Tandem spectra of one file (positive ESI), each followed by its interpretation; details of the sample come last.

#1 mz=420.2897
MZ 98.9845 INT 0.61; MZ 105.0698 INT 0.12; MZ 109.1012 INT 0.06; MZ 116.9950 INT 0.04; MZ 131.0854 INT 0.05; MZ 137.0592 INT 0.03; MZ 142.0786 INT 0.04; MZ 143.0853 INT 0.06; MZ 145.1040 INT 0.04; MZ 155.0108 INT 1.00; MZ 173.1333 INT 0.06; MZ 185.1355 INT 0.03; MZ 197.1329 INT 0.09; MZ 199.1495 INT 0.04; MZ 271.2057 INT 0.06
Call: By mass alone: 173.1333 C13H17+, 143.0853 C11H11+, 131.0854 C10H11+, 109.1012 C8H13+, 105.0698 C8H9+. No formula scored well. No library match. RT 9.0 min.

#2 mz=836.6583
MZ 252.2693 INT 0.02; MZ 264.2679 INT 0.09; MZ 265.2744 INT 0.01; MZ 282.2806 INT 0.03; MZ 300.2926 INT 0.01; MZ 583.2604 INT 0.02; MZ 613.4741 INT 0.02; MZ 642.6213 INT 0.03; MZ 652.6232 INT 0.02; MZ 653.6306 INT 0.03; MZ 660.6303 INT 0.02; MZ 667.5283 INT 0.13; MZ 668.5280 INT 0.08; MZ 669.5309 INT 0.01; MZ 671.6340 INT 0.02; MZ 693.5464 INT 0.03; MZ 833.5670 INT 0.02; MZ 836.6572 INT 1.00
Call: The ion is C47H91NNaO9+. Another ion of the same compound would help confirm this. RT 10.0 min.

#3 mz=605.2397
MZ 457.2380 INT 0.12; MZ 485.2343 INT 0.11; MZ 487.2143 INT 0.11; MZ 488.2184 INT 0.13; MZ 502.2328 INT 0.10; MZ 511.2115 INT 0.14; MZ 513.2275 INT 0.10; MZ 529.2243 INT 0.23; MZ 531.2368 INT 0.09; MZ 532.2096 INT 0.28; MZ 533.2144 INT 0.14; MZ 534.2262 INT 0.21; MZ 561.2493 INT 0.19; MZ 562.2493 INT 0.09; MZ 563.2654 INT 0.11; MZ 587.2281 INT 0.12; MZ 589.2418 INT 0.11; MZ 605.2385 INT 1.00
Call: Likely formula C35H32N4O6 ([M+H]+, ion C35H33N4O6+). RT 8.2 min.

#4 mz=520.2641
MZ 104.1072 INT 0.24 C5H14NO+; MZ 120.9667 INT 0.15; MZ 146.9820 INT 0.08 C2H5NaO4P+; MZ 176.9933 INT 0.05 C3H7NaO5P+; MZ 184.0733 INT 0.41; MZ 189.9889 INT 0.05 C3H6NNaO5P+; MZ 195.0050 INT 0.17; MZ 208.0004 INT 0.20; MZ 313.2756 INT 0.75 C19H37O3+; MZ 314.2765 INT 0.14; MZ 401.3426 INT 0.05; MZ 415.2230 INT 0.24 C19H37NaO6P+ (loss of C3H7NO3); MZ 433.2327 INT 1.00 C19H39NaO7P+ (loss of C3H5NO2); MZ 434.2345 INT 0.20; MZ 459.2484 INT 0.62 C21H41NaO7P+ (loss of CH3NO2); MZ 460.2488 INT 0.14; MZ 518.3217 INT 0.07; MZ 520.2640 INT 0.18 precursor
Call: A weak lead: LPS 16:0, C22H44NO9P, [M+Na]+. RT 6.9 min.

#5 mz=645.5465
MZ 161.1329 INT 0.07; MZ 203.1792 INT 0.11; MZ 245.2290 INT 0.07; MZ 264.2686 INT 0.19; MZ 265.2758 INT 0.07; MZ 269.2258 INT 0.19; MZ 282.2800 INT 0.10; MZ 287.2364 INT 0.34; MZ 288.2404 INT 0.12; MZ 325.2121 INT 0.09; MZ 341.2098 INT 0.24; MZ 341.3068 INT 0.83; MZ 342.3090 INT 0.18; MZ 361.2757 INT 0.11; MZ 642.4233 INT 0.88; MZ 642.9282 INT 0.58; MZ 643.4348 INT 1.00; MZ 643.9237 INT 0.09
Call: The ion is C41H73O5+. Much of the strong signal is not assigned to this ion. RT 9.6 min.

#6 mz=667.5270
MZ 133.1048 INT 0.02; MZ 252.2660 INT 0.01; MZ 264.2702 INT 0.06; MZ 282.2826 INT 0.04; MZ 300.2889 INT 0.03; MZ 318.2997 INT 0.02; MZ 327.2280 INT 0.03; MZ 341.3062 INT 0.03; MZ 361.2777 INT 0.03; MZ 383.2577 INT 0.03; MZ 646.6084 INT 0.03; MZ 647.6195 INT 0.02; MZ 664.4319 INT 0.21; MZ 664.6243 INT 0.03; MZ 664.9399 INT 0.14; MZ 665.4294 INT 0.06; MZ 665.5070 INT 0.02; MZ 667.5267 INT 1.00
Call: The ion is C41H72NaO5+. Another ion of the same compound would help confirm this. RT 9.6 min.

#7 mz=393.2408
MZ 81.0714 INT 0.04; MZ 95.0867 INT 0.12 C7H11+; MZ 98.9839 INT 0.45 H4O4P+; MZ 109.1007 INT 0.06 C8H13+; MZ 155.0109 INT 1.00 C3H8O5P+; MZ 156.0153 INT 0.05; MZ 157.0136 INT 0.03; MZ 239.2380 INT 0.03; MZ 391.2456 INT 0.04
Call: The ion is C19H38O6P+. Likely class: Glycerophospholipids. RT 7.7 min.

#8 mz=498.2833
MZ 86.0971 INT 0.06 C5H12N+; MZ 88.0398 INT 0.07 C3H6NO2+; MZ 98.9845 INT 0.08 H4O4P+; MZ 104.1076 INT 0.27 C5H14NO+; MZ 109.1015 INT 0.03; MZ 125.0004 INT 0.06 C2H6O4P+; MZ 155.0106 INT 0.18 C3H8O5P+; MZ 173.0212 INT 0.08 C3H10O6P+; MZ 184.0738 INT 0.98 C5H15NO4P+; MZ 185.0764 INT 0.06; MZ 239.2380 INT 0.06 C16H31O+; MZ 313.2744 INT 1.00 C19H37O3+ (loss of C3H8NO6P); MZ 314.2776 INT 0.21; MZ 326.2694 INT 0.10 C19H36NO3+ (loss of C3H9O6P); MZ 478.3299 INT 0.04; MZ 496.3381 INT 0.11
Call: A weak lead: LPS 16:0, C22H44NO9P, [M+H]+. RT 6.9 min.

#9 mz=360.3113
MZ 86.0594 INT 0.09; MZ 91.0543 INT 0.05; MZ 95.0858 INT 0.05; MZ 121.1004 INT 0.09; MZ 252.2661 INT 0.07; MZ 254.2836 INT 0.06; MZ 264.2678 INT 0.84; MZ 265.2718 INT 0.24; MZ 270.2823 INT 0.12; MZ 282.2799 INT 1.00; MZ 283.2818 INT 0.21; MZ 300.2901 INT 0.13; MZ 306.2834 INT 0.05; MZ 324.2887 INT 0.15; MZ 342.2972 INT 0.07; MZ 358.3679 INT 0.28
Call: Losses from the precursor: C2H4O2 to 300.2901. By mass alone: 95.0858 C7H11+, 91.0543 C7H7+. No formula scored well. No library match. RT 6.9 min.

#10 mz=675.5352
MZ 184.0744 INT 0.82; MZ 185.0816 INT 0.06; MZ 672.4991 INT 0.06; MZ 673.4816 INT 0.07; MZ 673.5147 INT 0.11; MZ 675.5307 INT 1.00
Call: Tentative formulas, best first: C45H71O4+, score 0.15. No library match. RT 10.0 min.

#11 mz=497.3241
MZ 98.9849 INT 0.35 H4O4P+; MZ 155.0108 INT 1.00 C3H8O5P+; MZ 158.9649 INT 0.04; MZ 173.0223 INT 0.12 C3H10O6P+; MZ 184.0737 INT 0.06; MZ 184.8888 INT 0.08; MZ 341.3164 INT 0.05
Call: A weak lead: LPG O-18:1, C24H49O8P, [M+H]+. RT 9.4 min.

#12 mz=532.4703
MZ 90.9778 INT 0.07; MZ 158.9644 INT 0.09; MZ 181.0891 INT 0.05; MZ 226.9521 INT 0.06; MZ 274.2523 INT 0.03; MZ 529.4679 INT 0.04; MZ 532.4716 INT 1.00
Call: The ion is C32H63NNaO3+. Another ion of the same compound would help confirm this. RT 10.7 min.

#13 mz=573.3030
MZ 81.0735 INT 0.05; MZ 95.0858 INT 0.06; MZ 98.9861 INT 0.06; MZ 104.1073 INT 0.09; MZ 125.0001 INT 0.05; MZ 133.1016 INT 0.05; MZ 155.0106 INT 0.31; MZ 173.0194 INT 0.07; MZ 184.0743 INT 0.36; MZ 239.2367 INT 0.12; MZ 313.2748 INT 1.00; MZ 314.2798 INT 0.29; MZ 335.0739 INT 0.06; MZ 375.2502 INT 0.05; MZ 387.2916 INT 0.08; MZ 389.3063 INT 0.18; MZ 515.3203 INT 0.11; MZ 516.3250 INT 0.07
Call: By mass alone: 104.1073 C5H14NO+, 95.0858 C7H11+. No formula scored well. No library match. RT 7.1 min.

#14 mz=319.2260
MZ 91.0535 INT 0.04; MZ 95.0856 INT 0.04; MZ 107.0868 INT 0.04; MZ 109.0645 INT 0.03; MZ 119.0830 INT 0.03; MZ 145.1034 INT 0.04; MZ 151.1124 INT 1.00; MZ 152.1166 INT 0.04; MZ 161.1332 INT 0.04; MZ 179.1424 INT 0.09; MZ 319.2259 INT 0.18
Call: By mass alone: 151.1124 C10H15O+. Tentative formulas, best first: C20H31O3+, score 0.27. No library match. RT 7.0 min.

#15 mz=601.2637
MZ 119.0865 INT 0.02 C9H11+; MZ 143.0850 INT 0.02 C11H11+; MZ 145.1012 INT 0.02 C11H13+; MZ 157.1018 INT 0.02 C12H13+; MZ 159.1167 INT 0.01 C12H15+; MZ 161.0975 INT 0.02 C11H13O+; MZ 165.0902 INT 0.02; MZ 171.1160 INT 0.02; MZ 179.1048 INT 0.02 C9H16NaO2+; MZ 183.1144 INT 0.02; MZ 197.1332 INT 0.02 C15H17+; MZ 203.1458 INT 0.02; MZ 207.1173 INT 0.01 C16H15+; MZ 221.1553 INT 0.02 C14H21O2+; MZ 270.9874 INT 0.07; MZ 345.0272 INT 0.02; MZ 487.2855 INT 0.03; MZ 601.2625 INT 1.00 precursor
Call: Best ion formula, uncertain: C30H42NaO11+. RT 7.5 min.
Possible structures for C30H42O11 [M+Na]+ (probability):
CC(=O)OC1C2=C(C)CCC(C(OC(C)=O)C3C4(CO4)C(OC(C)=O)CC(OC(C)=O)C3(C)C1OC(C)=O)C2(C)C (0.21)
CC(=O)OC1C2=C(C)CCC(C(OC(C)=O)C3C4(OC(C)=O)COC4CC(OC(C)=O)C3(C)C1OC(C)=O)C2(C)C (0.12)
C=C1C(OC(C)=O)CC(OC(C)=O)C(C)(C)C=CC(C)C(=O)C2(OC(C)=O)CC(C)C(OC(C)=O)C2C1OC(C)=O (0.07)
something else (0.60)

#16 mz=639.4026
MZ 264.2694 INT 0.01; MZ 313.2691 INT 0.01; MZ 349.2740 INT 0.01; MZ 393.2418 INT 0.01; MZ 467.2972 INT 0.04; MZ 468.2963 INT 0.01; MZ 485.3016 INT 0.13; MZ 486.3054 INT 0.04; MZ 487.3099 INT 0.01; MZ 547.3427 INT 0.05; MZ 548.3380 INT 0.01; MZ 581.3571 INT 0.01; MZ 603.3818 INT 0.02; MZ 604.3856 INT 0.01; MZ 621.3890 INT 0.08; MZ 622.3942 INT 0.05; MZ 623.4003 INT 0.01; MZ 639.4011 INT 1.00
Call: The ion is C40H56NaO5+. This scan alone may not settle the call. RT 7.8 min.

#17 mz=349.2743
MZ 95.0854 INT 0.11 C7H11+; MZ 107.0869 INT 0.08; MZ 109.0641 INT 0.24 C7H9O+; MZ 119.0867 INT 0.14 C9H11+; MZ 121.1023 INT 0.13 C9H13+; MZ 123.0794 INT 0.46; MZ 124.0828 INT 0.07; MZ 135.0811 INT 0.08 C9H11O+; MZ 135.1186 INT 0.09; MZ 175.1512 INT 0.09; MZ 177.1250 INT 0.08; MZ 179.1437 INT 1.00 C12H19O+ (loss of C10H18O2); MZ 180.1451 INT 0.15; MZ 193.1606 INT 0.16; MZ 205.1569 INT 0.06; MZ 293.2112 INT 0.47 C18H29O3+ (loss of C4H8); MZ 331.2674 INT 0.19; MZ 349.2744 INT 0.95 precursor
Call: The ion is C22H37O3+. This scan alone may not settle the call. RT 8.9 min.

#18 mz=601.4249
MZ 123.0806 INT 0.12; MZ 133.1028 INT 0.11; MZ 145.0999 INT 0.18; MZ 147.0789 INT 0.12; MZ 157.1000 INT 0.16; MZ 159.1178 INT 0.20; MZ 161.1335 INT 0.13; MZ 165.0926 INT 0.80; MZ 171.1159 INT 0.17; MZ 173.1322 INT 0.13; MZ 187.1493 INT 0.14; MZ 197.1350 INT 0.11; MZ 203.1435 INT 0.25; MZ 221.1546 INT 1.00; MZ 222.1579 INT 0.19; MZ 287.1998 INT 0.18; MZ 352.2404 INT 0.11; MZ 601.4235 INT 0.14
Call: Best ion formula, uncertain: C40H57O4+. This scan alone may not settle the call. RT 9.3 min.

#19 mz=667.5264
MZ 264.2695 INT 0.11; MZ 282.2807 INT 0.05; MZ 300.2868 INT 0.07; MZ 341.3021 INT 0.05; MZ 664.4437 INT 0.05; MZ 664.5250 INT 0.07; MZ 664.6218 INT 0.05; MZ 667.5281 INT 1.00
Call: Best ion formula, uncertain: C38H71N2O7+. RT 9.9 min.

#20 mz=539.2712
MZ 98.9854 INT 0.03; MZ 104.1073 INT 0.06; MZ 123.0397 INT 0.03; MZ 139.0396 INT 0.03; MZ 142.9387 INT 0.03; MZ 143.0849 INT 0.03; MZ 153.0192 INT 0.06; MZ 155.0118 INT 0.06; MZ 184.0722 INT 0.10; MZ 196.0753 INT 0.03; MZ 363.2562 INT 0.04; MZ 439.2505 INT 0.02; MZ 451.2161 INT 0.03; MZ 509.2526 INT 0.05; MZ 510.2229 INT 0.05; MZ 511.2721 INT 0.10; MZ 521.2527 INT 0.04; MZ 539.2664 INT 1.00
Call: By mass alone: 139.0396 C7H7O3+, 104.1073 C5H14NO+. Commonly read as 104.1073 (choline), though other structures fit. No formula scored well. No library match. RT 7.4 min.

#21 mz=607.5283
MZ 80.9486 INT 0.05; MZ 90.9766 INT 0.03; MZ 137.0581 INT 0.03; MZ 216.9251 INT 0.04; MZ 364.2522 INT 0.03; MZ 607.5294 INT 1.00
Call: Reads as inorganic or metal-containing ion. RT 10.7 min.

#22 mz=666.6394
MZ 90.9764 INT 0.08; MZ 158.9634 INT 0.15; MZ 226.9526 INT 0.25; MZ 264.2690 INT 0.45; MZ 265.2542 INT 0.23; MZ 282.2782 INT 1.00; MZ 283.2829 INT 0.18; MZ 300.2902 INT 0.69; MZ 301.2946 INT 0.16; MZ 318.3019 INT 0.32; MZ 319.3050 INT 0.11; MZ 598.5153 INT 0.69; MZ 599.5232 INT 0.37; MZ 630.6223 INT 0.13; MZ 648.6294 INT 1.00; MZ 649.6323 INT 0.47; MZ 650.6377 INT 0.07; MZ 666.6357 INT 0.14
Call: Best ion formula, uncertain: C42H84NO4+. This scan alone may not settle the call. RT 11.4 min.

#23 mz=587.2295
MZ 455.2235 INT 0.02; MZ 456.2307 INT 0.02 C31H28N4+•; MZ 482.2115 INT 0.03; MZ 483.2182 INT 0.10; MZ 484.2234 INT 0.06; MZ 485.2283 INT 0.02; MZ 487.2104 INT 0.02; MZ 500.2223 INT 0.03 C34H30NO3+ (loss of CHN3O2); MZ 511.2134 INT 0.16 C33H27N4O2+ (loss of C2H4O3); MZ 512.2172 INT 0.05; MZ 513.2234 INT 0.04; MZ 514.2387 INT 0.02 C33H30N4O2+•; MZ 527.2096 INT 0.11 C33H27N4O3+ (loss of C2H4O2); MZ 528.2147 INT 0.04; MZ 543.2391 INT 0.10 C34H31N4O3+ (loss of CO2); MZ 544.2448 INT 0.04; MZ 545.2411 INT 0.02; MZ 587.2288 INT 1.00 precursor
Call: Best ion formula, uncertain: C35H31N4O5+. Another ion of the same compound would help confirm this. RT 8.0 min.

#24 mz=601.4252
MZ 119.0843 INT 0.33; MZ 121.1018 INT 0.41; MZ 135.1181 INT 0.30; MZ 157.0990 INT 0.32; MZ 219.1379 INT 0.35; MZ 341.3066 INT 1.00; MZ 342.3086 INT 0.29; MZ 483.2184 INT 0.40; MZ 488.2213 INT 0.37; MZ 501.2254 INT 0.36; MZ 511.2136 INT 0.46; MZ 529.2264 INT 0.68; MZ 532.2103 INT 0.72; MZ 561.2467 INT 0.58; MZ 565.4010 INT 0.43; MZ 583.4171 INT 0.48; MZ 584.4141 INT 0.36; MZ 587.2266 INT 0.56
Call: The ion is C40H57O4+. This scan alone may not settle the call. Much of the strong signal is not assigned to this ion. RT 8.2 min.

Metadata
Sample origin: Kyphosus
MS platform: maXis
Material: gut digesta
Gut section: midgut 4
Method: polar C18, ESI positive, DDA, maXis HD
Extract: 50% MeOH/H2O
Title: Fishgut Samples from Kona June 2019
